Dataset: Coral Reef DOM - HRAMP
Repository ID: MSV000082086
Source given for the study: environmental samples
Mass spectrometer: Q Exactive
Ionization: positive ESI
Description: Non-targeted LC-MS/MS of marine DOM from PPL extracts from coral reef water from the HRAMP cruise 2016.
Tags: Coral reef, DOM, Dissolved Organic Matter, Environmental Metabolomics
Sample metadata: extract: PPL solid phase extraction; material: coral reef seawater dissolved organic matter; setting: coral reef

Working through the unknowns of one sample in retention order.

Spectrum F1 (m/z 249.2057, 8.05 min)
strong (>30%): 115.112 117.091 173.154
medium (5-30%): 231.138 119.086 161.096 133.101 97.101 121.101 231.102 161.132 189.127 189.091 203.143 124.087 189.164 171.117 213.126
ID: Small ions: 173.154 C10H21O2+, 117.091 C6H13O2+, 115.112 C7H15O+. No confident formula. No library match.

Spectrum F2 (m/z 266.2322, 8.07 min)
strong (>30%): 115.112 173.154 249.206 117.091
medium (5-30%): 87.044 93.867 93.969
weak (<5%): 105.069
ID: No confident formula. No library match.

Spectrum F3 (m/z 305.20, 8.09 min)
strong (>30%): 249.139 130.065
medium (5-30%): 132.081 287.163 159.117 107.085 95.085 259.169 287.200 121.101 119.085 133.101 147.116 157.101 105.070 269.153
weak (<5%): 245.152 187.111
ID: Small ions: 159.117 C12H15+, 157.101 C12H13+, 147.116 C11H15+, 133.101 C10H13+, 132.081 C9H10N+, 130.065 C9H8N+, 121.101 C9H13+, 119.085 C9H11+, 107.085 C8H11+, 105.070 C8H9+, 95.085 C7H11+. Commonly read as 130.065 (indole methylene), though other structures fit. No confident formula. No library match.
